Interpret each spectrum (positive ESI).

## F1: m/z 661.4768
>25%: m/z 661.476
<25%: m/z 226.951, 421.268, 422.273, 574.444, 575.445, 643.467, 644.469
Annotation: [M+Na]+ of C36H66N2O7; a weak lead is CC(C)CCCCCCCC=CCCC(=O)OC(CCCCCCCCCCC(C)C)CC(=O)NCC(=O)NC(CO)C(=O)O or something close to it. This scan alone may not settle the call. Retention time: 1343 s.
Ranked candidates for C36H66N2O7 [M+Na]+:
  CC(C)CCCCCCCC=CCCC(=O)OC(CCCCCCCCCCC(C)C)CC(=O)NCC(=O)NC(CO)C(=O)O: 60%
  not listed: 40%
Peak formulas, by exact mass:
  661.476 C36H66N2NaO7+ precursor
  643.467 C36H64N2NaO6+

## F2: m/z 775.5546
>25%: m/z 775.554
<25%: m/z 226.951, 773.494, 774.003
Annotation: Tentative composition C40H80NaO12+. Another ion of the same compound would help confirm this. Retention time: 1343 s.

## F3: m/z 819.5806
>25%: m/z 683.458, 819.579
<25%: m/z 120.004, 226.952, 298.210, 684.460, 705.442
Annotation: Likely formula C42H84O13 ([M+Na]+, ion C42H84NaO13+). Another ion of the same compound would help confirm this. Retention time: 1346 s.
Peak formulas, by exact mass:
  819.579 C42H84NaO13+ precursor
  705.442 C34H66NaO13+
  683.458 C34H67O13+

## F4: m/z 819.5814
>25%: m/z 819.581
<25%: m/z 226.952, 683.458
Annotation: Tentative composition C42H84NaO13+. Another ion of the same compound would help confirm this. Retention time: 1349 s.

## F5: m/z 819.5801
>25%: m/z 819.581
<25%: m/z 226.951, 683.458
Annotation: Tentative composition C42H84NaO13+. Another ion of the same compound would help confirm this. Retention time: 1350 s.

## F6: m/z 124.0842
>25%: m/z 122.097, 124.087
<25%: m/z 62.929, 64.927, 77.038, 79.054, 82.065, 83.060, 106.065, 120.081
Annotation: No confident formula. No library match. Retention time: 1365 s.

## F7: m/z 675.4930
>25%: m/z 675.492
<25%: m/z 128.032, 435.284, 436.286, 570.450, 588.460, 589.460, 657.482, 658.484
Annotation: [M+Na]+ of C37H68N2O7; a weak lead is CC(C)CCCCCCCC=CCCC(=O)OC(CCCCCCCCCCCC(C)C)CC(=O)NCC(=O)NC(CO)C(=O)O or something close to it. Likely class: Carboxylic acids and derivatives. Retention time: 1366 s.
Ranked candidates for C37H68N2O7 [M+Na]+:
  CC(C)CCCCCCCC=CCCC(=O)OC(CCCCCCCCCCCC(C)C)CC(=O)NCC(=O)NC(CO)C(=O)O: 38%
  CCCCCC=CCCCCCCCC(=O)OC(CCCCCCCC)CCCCCCCC(=O)NCC(=O)NC(CO)C(=O)O: 13%
  CCCCCC=CCCCCCCCC(=O)OC(CCCCCCC)CCCCCCCCC(=O)NCC(=O)NC(CO)C(=O)O (in silico): 3%
  not listed: 46%
Peak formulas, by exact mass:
  675.492 C37H68N2NaO7+ precursor
  657.482 C37H66N2NaO6+
  589.460 C35H61N2O5+
  128.032 C3H7NNaO3+

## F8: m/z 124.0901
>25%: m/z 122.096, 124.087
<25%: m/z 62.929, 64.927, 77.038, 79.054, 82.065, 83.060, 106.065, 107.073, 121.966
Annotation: No confident formula. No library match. Retention time: 1370 s.

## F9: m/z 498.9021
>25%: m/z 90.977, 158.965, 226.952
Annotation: Probably not a sample metabolite as such: salt cluster ion, C7H3O10F6Na6+. Retention time: 1373 s.

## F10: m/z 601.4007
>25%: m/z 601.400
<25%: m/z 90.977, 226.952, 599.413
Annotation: Tentative composition C41H54NaO2+. Another ion of the same compound would help confirm this. Retention time: 1382 s.

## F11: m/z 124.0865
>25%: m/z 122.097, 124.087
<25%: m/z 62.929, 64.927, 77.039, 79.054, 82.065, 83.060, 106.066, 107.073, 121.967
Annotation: Tentative composition C6H10N3+. Retention time: 1388 s.

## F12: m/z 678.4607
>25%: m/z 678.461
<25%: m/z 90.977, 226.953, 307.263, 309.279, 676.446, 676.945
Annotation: Tentative composition C39H60N5O5+. This scan alone may not settle the call. Retention time: 1399 s.

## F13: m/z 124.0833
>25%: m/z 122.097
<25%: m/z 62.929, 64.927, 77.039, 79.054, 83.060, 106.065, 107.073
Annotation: No confident formula. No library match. Retention time: 1400 s.

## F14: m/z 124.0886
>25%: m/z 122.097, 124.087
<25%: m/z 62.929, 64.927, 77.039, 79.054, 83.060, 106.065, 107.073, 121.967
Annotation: Low-mass fragments fit 83.060 C4H7N2+, 79.054 C6H7+, 77.039 C6H5+. No confident formula. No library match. Retention time: 1401 s.

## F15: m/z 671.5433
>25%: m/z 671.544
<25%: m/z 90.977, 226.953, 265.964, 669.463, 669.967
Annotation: Likely inorganic or metal-containing ion. Retention time: 1408 s.

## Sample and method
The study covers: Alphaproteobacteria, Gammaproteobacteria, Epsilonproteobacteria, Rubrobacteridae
Acquired on: maXis
Run details: material: bacterial cells; method: C18 reversed phase, positive ESI, maXis QToF; extract: acetone extract of biomass
Dataset: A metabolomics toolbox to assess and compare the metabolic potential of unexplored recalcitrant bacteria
